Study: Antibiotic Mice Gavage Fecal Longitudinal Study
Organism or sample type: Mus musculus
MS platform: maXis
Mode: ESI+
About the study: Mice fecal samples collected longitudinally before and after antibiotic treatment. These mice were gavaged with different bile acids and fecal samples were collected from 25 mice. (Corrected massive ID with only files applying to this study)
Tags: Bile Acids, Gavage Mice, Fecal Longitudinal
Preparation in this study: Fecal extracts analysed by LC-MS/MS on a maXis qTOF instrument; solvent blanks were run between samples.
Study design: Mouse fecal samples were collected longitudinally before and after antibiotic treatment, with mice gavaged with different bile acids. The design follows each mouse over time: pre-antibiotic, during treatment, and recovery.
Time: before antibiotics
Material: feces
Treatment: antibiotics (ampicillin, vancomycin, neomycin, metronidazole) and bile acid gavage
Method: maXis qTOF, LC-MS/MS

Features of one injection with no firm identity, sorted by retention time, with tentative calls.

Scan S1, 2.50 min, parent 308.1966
137.107 / 100% "C8H13N2+" | 221.165 / 25% "C13H21N2O+" | 264.208 / 17% "C15H26N3O+" | 308.195 / 16% "C16H26N3O3+ (precursor)" | 266.187 / 11% "C14H24N3O2+" | 95.059 / 11% "C5H7N2+" | 110.072 / 11% "C5H8N3+" | 138.112 / 9% | 163.123 / 7% "C10H15N2+" | 265.213 / 6% | 149.110 / 6% | 205.170 / 6% "C13H21N2+"
-> Ion C16H26N3O3+, likely [M+H]+ of C16H25N3O3; structure open. This scan alone may not settle the call.

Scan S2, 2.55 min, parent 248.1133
202.071 / 100% "C9H8N5O+" | 215.078 / 63% | 214.071 / 52% "C10H8N5O+" | 230.102 / 29% "C11H12N5O+" | 216.087 / 28% "C10H10N5O+" | 217.094 / 27% | 203.077 / 19% | 189.102 / 12% | 248.113 / 11% "C11H14N5O2+ (precursor)" | 186.077 / 11% "C9H8N5+" | 231.105 / 7% | 218.101 / 7% | 95.057 / 5% | 96.068 / 5% | 188.091 / 5% "C9H10N5+" | 147.068 / 4% | 160.071 / 4% | 188.054 / 4%
-> Tentative composition C11H14N5O2+.
Candidates for C11H13N5O2 [M+H]+, with the chance of each: CC(CO)c1cn2c3nc[nH]c3c(=O)n(C)c2n1 (in silico) 0.15; other 0.85

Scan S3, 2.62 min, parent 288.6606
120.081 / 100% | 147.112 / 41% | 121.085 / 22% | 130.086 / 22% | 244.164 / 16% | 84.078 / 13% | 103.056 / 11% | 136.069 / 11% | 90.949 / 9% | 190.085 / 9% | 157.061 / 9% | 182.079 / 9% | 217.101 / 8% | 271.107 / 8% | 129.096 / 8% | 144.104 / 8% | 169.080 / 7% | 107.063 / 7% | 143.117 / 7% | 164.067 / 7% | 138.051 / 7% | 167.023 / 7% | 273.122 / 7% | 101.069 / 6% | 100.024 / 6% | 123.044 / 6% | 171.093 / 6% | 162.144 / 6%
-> No confident formula. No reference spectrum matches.

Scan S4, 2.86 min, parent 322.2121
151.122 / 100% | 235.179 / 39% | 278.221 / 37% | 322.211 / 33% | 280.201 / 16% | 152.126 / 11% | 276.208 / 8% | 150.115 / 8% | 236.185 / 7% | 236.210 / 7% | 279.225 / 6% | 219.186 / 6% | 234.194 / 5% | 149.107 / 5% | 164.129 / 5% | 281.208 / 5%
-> Precursor loses C2H2O to 280.201. Formula candidates: C17H28N3O3+, score 0.53. If right, neutral C17H27N3O3, [M+H]+. If C17H28N3O3+: fragments: 280.201 C15H26N3O2+, 278.221 C16H28N3O+, 276.208 C16H26N3O+, 236.210 C14H26N3+, 235.179 C14H23N2O+, 234.194 C14H24N3+, 219.186 C14H23N2+, 164.129 C7H18NO3+, 151.122 C9H15N2+, 149.107 C9H13N2+. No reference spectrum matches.

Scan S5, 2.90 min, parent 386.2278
110.071 / 100% "C5H8N3+" | 386.227 / 49% "C18H32N3O6+ (precursor)" | 340.224 / 36% "C17H30N3O4+" | 156.076 / 29% "C6H10N3O2+" | 97.062 / 14% | 341.224 / 11% | 136.075 / 10% "C8H10NO+" | 175.117 / 10% | 116.073 / 10% | 184.111 / 10% "C13H14N+" | 86.095 / 9% "C5H12N+" | 102.053 / 9% "C4H8NO2+" | 322.214 / 8% "C17H28N3O3+" | 84.079 / 8% "C5H10N+" | 384.255 / 8% | 193.133 / 7% "C11H17N2O+" | 189.048 / 7% | 271.182 / 7% "C17H23N2O+" | 95.062 / 7% | 95.085 / 7% "C7H11+" | 84.036 / 7% | 111.055 / 7% "C5H7N2O+" | 133.098 / 7% "C5H13N2O2+" | 266.053 / 7% | 265.123 / 6% | 157.074 / 6% | 171.105 / 6% | 166.097 / 6% "C8H12N3O+"
-> Tentative composition C18H32N3O6+. Likely class: Carboxylic acids and derivatives. This scan alone may not settle the call.

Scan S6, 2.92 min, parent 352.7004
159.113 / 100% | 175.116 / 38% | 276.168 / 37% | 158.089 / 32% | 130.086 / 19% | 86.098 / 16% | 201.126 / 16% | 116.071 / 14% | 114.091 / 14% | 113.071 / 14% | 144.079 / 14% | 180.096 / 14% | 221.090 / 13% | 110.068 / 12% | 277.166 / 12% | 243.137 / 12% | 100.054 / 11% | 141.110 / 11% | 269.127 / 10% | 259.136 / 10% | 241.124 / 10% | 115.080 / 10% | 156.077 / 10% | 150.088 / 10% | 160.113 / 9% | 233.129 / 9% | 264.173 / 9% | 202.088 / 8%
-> Small ions: 116.071 C5H10NO2+, 113.071 C5H9N2O+. No confident formula. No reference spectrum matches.

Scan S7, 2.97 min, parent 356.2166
110.071 / 100% "C5H8N3+" | 310.218 / 20% | 179.087 / 14% "C14H11+" | 178.028 / 10% | 105.064 / 10% | 157.133 / 9% "C8H17N2O+" | 175.086 / 9% "C10H11N2O+" | 94.041 / 8% | 147.114 / 7% "C6H15N2O2+" | 292.205 / 7% | 138.090 / 7% "C8H12NO+" | 156.076 / 7% "C6H10N3O2+" | 95.063 / 7% | 129.102 / 6% "C6H13N2O+" | 356.220 / 6% "C17H30N3O5+ (precursor)" | 104.053 / 6% | 145.027 / 6% | 311.190 / 6% | 97.068 / 6% | 141.072 / 6% | 86.061 / 6% "C4H8NO+" | 152.108 / 6% "C9H14NO+" | 81.047 / 6% | 183.083 / 6% | 234.039 / 6% | 178.080 / 6% | 132.082 / 6% | 130.101 / 6%
-> Ion C17H30N3O5+, likely [M+H]+ of C17H29N3O5; structure open. This scan alone may not settle the call.
Candidates for C17H29N3O5 [M+H]+, with the chance of each: N(alpha)-acetyl-N(tele)-(1,4-dihydroxynonan-3-yl)-histidine, CCCCCC(O)C(CCO)n1cnc(CC(NC(C)=O)C(=O)O)c1 0.16; other 0.84

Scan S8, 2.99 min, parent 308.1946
175.120 / 100% | 183.113 / 54% "C9H15N2O2+" | 185.165 / 28% "C10H21N2O+" | 201.122 / 25% "C9H17N2O3+" | 274.187 / 24% | 138.092 / 20% "C8H12NO+" | 158.093 / 19% "C6H12N3O2+" | 102.057 / 18% | 257.158 / 18% | 84.046 / 18% "C4H6NO+" | 86.098 / 15% | 188.072 / 13% | 142.099 / 13% | 308.195 / 11% "C16H26N3O3+ (precursor)" | 137.110 / 11% | 264.206 / 11% "C15H26N3O+" | 130.097 / 11% "C5H12N3O+" | 120.079 / 10% "C8H10N+" | 156.108 / 9% | 184.115 / 9% | 116.074 / 9% | 215.136 / 9% | 176.125 / 8% | 115.083 / 8% | 239.152 / 8% | 213.156 / 7% | 266.185 / 7% "C14H24N3O2+" | 110.097 / 7% "C7H12N+"
-> Tentative composition C16H26N3O3+. This spectrum alone may not be enough to confirm it.

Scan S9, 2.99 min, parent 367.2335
179.118 / 100% "C10H15N2O+" | 137.074 / 28% | 262.195 / 24% | 180.115 / 21% | 350.209 / 21% "C18H28N3O4+" | 130.087 / 19% "C6H12NO2+" | 203.122 / 11% | 204.068 / 10% | 332.185 / 9% | 136.005 / 9% | 153.097 / 8% | 263.171 / 7% "C10H23N4O4+" | 177.100 / 7% | 190.057 / 7% | 221.145 / 7% | 304.201 / 7% "C17H26N3O2+" | 144.090 / 6% | 195.116 / 6% "C15H15+" | 85.071 / 6% | 185.123 / 5% | 349.222 / 5% "C18H29N4O3+" | 201.097 / 5% "C7H13N4O3+" | 155.127 / 5% | 278.223 / 5% "C16H28N3O+" | 209.137 / 5% | 139.081 / 5% | 150.118 / 5% | 146.087 / 5%
-> Tentative composition C18H31N4O4+. This scan alone may not settle the call.

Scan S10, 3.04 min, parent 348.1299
132.044 / 100% "C8H6NO+" | 330.118 / 47% "C15H16N5O4+" | 348.130 / 46% "C15H18N5O5+ (precursor)" | 244.108 / 33% "C13H14N3O2+" | 137.045 / 31% | 133.048 / 22% | 313.099 / 13% | 142.081 / 9% | 150.056 / 7% | 216.100 / 7% | 130.065 / 6% "C9H8N+" | 151.071 / 6% "C4H11N2O4+" | 136.077 / 6% | 109.067 / 5% | 245.111 / 5% | 331.121 / 5% | 205.097 / 5% "C11H13N2O2+" | 110.070 / 5% "C5H8N3+" | 193.070 / 5% "C8H9N4O2+" | 104.043 / 4% | 107.086 / 4% "C8H11+" | 147.107 / 4% | 163.119 / 4%
-> Tentative composition C15H18N5O5+. Another ion of the same compound would help confirm this.

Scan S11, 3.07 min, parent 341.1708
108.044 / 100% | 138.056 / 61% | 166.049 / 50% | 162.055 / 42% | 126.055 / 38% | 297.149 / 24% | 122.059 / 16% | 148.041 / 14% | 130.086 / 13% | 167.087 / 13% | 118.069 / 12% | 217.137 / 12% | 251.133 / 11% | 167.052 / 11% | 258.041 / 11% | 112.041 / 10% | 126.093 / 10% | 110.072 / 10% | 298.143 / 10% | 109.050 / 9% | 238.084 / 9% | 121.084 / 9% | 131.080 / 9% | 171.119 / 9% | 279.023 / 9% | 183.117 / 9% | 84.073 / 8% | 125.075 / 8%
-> Small ions: 138.056 C7H8NO2+, 131.080 C5H11N2O2+. No confident formula. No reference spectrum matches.

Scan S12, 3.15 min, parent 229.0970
183.090 / 100% "C12H11N2+" | 115.053 / 52% "C9H7+" | 143.071 / 29% | 184.092 / 24% | 168.073 / 21% | 158.098 / 19% | 146.062 / 17% | 129.069 / 14% "C10H9+" | 142.062 / 13% | 157.084 / 12% | 154.064 / 10% "C11H8N+" | 182.074 / 9% | 144.069 / 9% | 167.072 / 9% | 93.047 / 8% | 183.150 / 8% | 141.068 / 7% | 156.082 / 7% "C11H10N+" | 117.068 / 6% | 154.096 / 6% | 188.073 / 6% | 158.077 / 6% | 130.066 / 6% "C9H8N+" | 104.046 / 6% | 220.031 / 5% | 138.090 / 5% | 171.061 / 5% | 107.047 / 5%
-> Ion formula C13H13N2O2+; adduct and structure open. This scan alone may not settle the call.

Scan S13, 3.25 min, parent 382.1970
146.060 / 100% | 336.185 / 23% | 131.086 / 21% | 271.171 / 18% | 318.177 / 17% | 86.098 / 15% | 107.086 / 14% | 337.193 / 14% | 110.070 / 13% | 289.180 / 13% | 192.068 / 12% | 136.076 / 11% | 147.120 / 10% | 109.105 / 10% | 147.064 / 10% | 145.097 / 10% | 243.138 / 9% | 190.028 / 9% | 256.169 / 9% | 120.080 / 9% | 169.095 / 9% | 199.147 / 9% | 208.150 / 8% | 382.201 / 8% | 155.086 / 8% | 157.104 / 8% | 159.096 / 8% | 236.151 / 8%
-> Small ions: 155.086 C12H11+, 131.086 C10H11+, 107.086 C8H11+, 86.098 C5H12N+. No confident formula. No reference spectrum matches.

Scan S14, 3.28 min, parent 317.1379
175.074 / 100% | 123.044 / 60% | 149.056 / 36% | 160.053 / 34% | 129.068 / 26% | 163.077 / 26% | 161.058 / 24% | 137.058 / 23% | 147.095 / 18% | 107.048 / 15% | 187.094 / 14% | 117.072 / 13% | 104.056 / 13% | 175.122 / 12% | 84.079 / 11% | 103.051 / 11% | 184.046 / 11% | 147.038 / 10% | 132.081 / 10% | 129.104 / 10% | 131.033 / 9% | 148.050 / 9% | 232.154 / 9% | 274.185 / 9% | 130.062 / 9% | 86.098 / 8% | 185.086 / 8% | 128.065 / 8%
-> Small ions: 132.081 C9H10N+, 84.079 C5H10N+. No confident formula. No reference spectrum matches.

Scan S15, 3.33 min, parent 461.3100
135.116 / 100% "C10H15+" | 195.138 / 18% "C12H19O2+" | 133.103 / 11% | 159.117 / 9% "C12H15+" | 149.130 / 8% | 136.121 / 8% | 125.061 / 6% "C7H9O2+" | 177.129 / 5% | 196.144 / 4% | 107.084 / 4% "C8H11+" | 153.092 / 4%
-> Tentative composition C24H45O8+.
